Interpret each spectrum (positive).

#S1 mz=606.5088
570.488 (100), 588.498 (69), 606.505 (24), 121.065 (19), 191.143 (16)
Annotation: Likely formula C37H67NO5 ([M+H]+, ion C37H68NO5+). Estimated probability 0.75.
Annotated peaks: 121.065 C8H9O+; 191.143 C13H19O+; 570.488 C37H64NO3+ loss of 2 H2O; 588.498 C37H66NO4+ loss of H2O; 606.505 C37H68NO5+ (precursor)

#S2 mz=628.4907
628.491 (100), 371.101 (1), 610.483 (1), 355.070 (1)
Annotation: The ion is C37H67NNaO5+. Another ion of the same compound would help confirm this.

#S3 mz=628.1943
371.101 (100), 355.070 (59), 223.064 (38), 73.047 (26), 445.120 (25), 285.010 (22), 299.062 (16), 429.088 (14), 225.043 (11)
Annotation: Reads as siloxane background ion. Estimated probability 0.95.

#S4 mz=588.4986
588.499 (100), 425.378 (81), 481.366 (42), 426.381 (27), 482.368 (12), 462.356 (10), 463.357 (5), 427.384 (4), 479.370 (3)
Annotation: Tentative composition C37H66NO4+.

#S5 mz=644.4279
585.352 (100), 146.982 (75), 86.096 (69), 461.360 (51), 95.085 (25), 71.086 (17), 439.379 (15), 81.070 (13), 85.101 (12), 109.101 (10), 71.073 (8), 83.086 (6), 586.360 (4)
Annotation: Likely formula C32H64NO8P ([M+Na]+, ion C32H64NNaO8P+). Another ion of the same compound would help confirm this. Estimated probability 0.81.
Annotated peaks: 71.086 C5H11+; 81.070 C6H9+; 83.086 C6H11+; 85.101 C6H13+; 86.096 C5H12N+; 95.085 C7H11+; 109.101 C8H13+; 146.982 C2H5NaO4P+; 439.379 C27H51O4+; 461.360 C27H50NaO4+ loss of C5H14NO4P; 585.352 C29H55NaO8P+ loss of C3H9N

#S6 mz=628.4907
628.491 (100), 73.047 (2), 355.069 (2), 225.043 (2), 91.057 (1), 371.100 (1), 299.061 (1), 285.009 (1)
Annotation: Reads as siloxane background ion. Estimated probability 0.95.

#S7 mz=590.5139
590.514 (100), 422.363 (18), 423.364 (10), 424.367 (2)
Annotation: The ion is C37H68NO4+. A better scan would help confirm this. Estimated probability 0.90.
Annotated peaks: 422.363 C26H48NO3+ loss of C11H20O; 590.514 C37H68NO4+ (precursor)

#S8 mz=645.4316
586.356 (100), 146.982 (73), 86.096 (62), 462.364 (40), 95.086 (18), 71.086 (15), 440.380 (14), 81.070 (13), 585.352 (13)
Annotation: Fragments with one fitting formula: 95.086 C7H11+, 86.096 C5H12N+, 81.070 C6H9+, 71.086 C5H11+. Possible markers: 86.096 (leucine or isoleucine immonium).

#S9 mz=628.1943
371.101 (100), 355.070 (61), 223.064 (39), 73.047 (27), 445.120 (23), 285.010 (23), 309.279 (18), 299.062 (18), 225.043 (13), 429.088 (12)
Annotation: Reads as siloxane background ion. A better scan would help confirm this. Estimated probability 0.93.

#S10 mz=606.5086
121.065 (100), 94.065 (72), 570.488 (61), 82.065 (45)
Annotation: Likely formula C37H67NO5 ([M+H]+, ion C37H68NO5+). Estimated probability 0.71.
Annotated peaks: 82.065 C5H8N+; 94.065 C6H8N+; 121.065 C8H9O+; 570.488 C37H64NO3+ loss of 2 H2O
Ranked candidates for C37H67NO5 [M+H]+: CCCCCCCCCCCCCCC(O)C(O)C(CO)NC(=O)CCCCCCCCCCCc1ccc(OC)cc1 (in silico) 0.14; something else 0.86

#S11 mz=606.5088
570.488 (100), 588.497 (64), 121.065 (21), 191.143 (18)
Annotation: Likely formula C37H67NO5 ([M+H]+, ion C37H68NO5+). Estimated probability 0.75.
Annotated peaks: 121.065 C8H9O+; 191.143 C13H19O+; 570.488 C37H64NO3+ loss of 2 H2O

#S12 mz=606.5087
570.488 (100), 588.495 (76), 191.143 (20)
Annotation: Likely formula C37H67NO5 ([M+H]+, ion C37H68NO5+). Estimated probability 0.75.
Annotated peaks: 191.143 C13H19O+; 570.488 C37H64NO3+ loss of 2 H2O

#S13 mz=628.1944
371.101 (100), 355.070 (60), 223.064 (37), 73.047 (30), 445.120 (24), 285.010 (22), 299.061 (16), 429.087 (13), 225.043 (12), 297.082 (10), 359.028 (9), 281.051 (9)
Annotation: Reads as siloxane background ion. Estimated probability 0.95.

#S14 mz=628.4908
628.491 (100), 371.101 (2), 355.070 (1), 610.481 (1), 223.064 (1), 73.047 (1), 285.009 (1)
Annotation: The ion is C37H67NNaO5+. Another ion of the same compound would help confirm this.

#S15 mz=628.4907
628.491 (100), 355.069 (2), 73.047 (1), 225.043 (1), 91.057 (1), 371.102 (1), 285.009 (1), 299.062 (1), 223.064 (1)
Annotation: Reads as siloxane background ion. Estimated probability 0.95.
